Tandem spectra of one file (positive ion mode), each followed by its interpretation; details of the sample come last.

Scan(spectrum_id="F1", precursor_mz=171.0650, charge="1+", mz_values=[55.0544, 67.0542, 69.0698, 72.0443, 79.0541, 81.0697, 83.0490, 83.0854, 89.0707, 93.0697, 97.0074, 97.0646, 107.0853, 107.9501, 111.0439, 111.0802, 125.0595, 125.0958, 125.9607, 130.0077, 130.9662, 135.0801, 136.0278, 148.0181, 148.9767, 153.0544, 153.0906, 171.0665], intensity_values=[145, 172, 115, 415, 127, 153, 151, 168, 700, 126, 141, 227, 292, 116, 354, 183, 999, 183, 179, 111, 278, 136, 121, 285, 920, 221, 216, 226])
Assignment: Ion C8H11O4+, likely [M+H]+ of C8H10O4; structure open. RT = 1.9 min

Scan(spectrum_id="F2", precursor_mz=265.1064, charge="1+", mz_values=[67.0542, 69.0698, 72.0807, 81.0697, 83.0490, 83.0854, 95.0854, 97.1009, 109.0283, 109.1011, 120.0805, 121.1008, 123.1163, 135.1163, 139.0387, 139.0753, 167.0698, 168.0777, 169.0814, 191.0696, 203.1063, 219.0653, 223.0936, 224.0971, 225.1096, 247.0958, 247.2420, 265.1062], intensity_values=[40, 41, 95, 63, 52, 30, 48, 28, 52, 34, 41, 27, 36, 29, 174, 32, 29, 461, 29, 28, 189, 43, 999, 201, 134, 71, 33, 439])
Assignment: Ion formula probably C14H17O5+. Much of the strong signal is not assigned to this ion. RT = 1.8 min

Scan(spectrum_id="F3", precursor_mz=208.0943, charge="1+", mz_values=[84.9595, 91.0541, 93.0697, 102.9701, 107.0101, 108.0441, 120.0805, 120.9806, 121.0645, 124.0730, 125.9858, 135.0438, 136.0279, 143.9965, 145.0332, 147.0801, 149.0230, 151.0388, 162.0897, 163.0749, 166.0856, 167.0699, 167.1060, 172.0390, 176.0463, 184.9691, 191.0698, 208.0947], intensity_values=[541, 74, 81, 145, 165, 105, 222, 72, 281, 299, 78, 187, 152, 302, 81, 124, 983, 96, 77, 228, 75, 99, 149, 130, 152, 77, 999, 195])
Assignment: Ion formula C9H15NNaO3+; adduct and structure open. This ion alone may not settle the call. RT = 1.8 min

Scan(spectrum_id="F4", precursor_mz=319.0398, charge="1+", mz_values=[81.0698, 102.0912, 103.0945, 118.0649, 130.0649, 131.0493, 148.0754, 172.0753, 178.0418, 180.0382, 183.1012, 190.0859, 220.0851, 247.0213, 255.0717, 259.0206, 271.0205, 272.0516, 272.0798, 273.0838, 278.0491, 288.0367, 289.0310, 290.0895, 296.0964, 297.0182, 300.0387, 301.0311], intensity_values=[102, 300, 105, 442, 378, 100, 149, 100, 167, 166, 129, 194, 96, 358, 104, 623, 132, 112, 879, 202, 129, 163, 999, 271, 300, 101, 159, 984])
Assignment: Reads as metal adduct ion. Estimated probability 0.62. RT = 1.8 min

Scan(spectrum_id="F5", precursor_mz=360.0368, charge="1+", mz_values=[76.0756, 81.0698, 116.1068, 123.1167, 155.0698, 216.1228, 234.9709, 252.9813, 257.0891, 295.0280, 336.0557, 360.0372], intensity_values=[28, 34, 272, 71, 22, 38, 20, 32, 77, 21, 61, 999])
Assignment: Fragments with one fitting formula: 155.0698 C8H11O3+, 123.1167 C9H15+, 116.1068 C6H14NO+, 81.0698 C6H9+, 76.0756 C3H10NO+. Tentative formulas, best first: C12H17ClNNaO6P+ (score 0.21, explains 76%). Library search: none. RT = 1.8 min

Scan(spectrum_id="F6", precursor_mz=186.1122, charge="1+", mz_values=[57.0701, 67.0542, 79.0541, 81.0697, 82.0730, 85.0282, 85.0646, 93.0697, 94.0729, 95.0853, 97.0646, 102.0548, 102.0911, 107.0853, 109.0284, 111.0437, 121.1009, 122.1042, 123.0802, 123.1165, 124.1199, 125.0593, 131.0853, 139.1115, 149.0958, 150.0992, 167.1063, 168.1098], intensity_values=[297, 267, 169, 999, 111, 149, 42, 217, 32, 83, 46, 257, 298, 35, 33, 43, 870, 173, 71, 311, 60, 115, 44, 83, 175, 44, 535, 124], assignment=["C4H9+", "C5H7+", "C6H7+", "C6H9+", "", "C4H5O2+", "C5H9O+", "C7H9+ loss of C2H7NO3", "", "C7H11+ loss of C2H5NO3", "C6H9O+ loss of C3H7NO2", "C4H8NO2+ loss of C5H8O", "C5H12NO+ loss of C4H4O2", "", "", "C6H7O2+ loss of C3H9NO", "", "", "C8H11O+ loss of CH5NO2", "", "", "C7H9O2+ loss of C2H7NO", "", "", "", "", "", ""])
Assignment: Ion C9H16NO3+, likely [M+H]+ of C9H15NO3; structure open. A better scan would help confirm this. Estimated probability 0.76. RT = 1.8 min.
Ranked candidates for C9H15NO3 [M+H]+: 0.06 CC(=O)CC(=O)NC(=O)CC(C)C (in silico); 0.05 2-methyl-N-(3-oxobutanoyl)butanamide, CCC(C)C(=O)NC(=O)CC(C)=O; 0.04 N-(3-oxobutanoyl)pentanamide, CCCCC(=O)NC(=O)CC(C)=O; 0.85 not listed

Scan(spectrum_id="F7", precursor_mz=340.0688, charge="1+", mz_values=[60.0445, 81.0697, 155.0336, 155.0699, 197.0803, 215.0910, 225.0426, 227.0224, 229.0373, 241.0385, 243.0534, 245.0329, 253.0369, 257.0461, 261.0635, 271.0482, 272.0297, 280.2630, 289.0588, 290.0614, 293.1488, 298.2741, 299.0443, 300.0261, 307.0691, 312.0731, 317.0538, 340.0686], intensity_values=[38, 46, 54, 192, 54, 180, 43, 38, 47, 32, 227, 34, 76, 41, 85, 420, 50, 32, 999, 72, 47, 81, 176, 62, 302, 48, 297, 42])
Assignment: Reads as metal adduct ion. Estimated probability 0.53. RT = 1.8 min

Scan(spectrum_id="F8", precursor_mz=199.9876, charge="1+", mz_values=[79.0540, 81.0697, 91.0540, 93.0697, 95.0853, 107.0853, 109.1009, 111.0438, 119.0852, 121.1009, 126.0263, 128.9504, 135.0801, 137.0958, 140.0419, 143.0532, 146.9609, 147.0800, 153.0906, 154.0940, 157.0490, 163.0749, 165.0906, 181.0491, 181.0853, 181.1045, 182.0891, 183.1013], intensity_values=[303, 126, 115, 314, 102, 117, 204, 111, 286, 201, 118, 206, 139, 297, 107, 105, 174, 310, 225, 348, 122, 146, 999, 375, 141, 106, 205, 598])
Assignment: Reads as iron adduct ion (FeC5H8N2O3+). A better scan would help confirm this. Estimated probability 0.93. RT = 1.9 min

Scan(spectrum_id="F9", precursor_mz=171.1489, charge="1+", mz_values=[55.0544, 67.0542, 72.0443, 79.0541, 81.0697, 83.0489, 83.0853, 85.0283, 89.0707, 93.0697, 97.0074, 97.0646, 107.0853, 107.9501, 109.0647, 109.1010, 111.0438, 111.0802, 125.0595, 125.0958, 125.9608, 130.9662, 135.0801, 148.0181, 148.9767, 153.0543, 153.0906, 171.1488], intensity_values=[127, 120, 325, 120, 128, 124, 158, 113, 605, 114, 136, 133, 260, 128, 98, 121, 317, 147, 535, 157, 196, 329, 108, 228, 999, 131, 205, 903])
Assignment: Ion formula C9H19N2O+; adduct and structure open. A better scan would help confirm this. RT = 1.8 min

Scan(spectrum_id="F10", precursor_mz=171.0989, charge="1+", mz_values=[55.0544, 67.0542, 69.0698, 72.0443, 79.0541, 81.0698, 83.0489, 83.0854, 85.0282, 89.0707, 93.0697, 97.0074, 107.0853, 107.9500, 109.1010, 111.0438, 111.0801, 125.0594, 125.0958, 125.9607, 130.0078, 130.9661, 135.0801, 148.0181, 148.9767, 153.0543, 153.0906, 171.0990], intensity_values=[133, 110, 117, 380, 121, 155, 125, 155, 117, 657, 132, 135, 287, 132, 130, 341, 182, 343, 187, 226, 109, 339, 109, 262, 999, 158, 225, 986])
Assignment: Fragments with one fitting formula: 125.0594 C7H9O2+, 111.0438 C6H7O2+. No confident formula. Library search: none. RT = 1.8 min

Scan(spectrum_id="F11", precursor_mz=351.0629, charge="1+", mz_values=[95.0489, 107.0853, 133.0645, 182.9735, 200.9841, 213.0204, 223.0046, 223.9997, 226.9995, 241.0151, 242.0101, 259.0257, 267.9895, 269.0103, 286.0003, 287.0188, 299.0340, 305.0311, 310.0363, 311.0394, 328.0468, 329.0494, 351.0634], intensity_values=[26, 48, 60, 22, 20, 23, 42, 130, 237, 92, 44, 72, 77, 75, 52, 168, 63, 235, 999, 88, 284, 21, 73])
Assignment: Reads as iron adduct ion (FeC14H19N2O5+). Estimated probability 0.74. RT = 1.8 min

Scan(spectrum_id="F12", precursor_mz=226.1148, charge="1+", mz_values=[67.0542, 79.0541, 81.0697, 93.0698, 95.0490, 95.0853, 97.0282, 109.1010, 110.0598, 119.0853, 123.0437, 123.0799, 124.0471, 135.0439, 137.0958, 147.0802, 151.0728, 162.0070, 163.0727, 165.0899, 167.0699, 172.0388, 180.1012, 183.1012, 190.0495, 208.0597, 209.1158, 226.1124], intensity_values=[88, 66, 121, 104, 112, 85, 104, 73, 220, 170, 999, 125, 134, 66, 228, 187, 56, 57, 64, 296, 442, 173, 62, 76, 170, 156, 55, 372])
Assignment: Ion C12H17O4+, likely [M+H]+ of C12H16O4; structure open. What was isolated is the M+1 isotope of that ion. Estimated probability 0.90. RT = 1.9 min

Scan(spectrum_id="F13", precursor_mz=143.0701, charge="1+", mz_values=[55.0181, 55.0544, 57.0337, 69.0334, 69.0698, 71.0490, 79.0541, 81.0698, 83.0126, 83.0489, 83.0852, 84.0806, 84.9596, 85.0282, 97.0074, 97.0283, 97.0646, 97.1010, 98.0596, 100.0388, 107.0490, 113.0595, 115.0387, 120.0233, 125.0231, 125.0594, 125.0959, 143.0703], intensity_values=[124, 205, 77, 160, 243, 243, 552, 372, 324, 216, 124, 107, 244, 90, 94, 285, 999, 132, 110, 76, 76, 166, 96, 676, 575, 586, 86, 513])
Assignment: Mass differences fit H2O to 125.0594, CH2O2 to 97.0646, C2H6O to 97.0283, CH2O2 + H2O to 79.0541. Fragments with one fitting formula: 125.0594 C7H9O2+, 115.0387 C5H7O3+, 113.0595 C6H9O2+, 100.0388 C4H6NO2+, 98.0596 C5H8NO+, 97.0646 C6H9O+, 97.0283 C5H5O2+, 85.0282 C4H5O2+, 83.0852 C6H11+, 83.0489 C5H7O+, 83.0126 C4H3O2+, 81.0698 C6H9+, 79.0541 C6H7+, 71.0490 C4H7O+, 69.0698 C5H9+, 69.0334 C4H5O+, 57.0337 C3H5O+, 55.0544 C4H7+, 55.0181 C3H3O+. No confident formula. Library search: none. RT = 1.9 min

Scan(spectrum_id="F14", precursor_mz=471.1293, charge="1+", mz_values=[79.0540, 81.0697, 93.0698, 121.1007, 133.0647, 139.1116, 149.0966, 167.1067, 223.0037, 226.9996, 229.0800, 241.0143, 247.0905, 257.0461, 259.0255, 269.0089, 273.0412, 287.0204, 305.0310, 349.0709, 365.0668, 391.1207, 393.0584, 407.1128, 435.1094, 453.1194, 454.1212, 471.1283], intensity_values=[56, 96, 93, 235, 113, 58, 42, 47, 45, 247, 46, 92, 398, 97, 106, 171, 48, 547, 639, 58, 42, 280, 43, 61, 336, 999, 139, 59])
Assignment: Mass differences fit H2O to 453.1194, 2 H2O to 435.1094. Fragments with one fitting formula: 139.1116 C9H15O+, 121.1007 C9H13+, 93.0698 C7H9+, 81.0697 C6H9+, 79.0540 C6H7+. Tentative formulas, best first: C20H22F3N4O4S+ (score 0.20, explains 96%). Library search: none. RT = 1.9 min

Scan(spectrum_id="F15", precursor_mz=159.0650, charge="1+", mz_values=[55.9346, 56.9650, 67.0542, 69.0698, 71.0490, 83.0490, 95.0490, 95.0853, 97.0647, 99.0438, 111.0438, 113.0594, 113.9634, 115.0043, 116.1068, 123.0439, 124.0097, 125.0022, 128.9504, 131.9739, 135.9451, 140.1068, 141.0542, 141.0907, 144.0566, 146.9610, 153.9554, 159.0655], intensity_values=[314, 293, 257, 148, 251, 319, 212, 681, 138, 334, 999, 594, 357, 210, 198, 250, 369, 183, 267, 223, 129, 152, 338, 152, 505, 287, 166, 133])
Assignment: Ion C7H11O4+, likely [M+H]+ of C7H10O4; structure open. RT = 1.9 min

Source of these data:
Source: Alternaria
Acquired on: Q Exactive
Preparation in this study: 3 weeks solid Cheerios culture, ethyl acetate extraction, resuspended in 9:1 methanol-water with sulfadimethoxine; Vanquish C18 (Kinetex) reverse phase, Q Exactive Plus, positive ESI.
Extract: ethyl acetate
Time: 3 weeks
Material: fungal culture extract
Method: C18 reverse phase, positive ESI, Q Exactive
Dataset: Chemical and Genetic Fungal Diversity
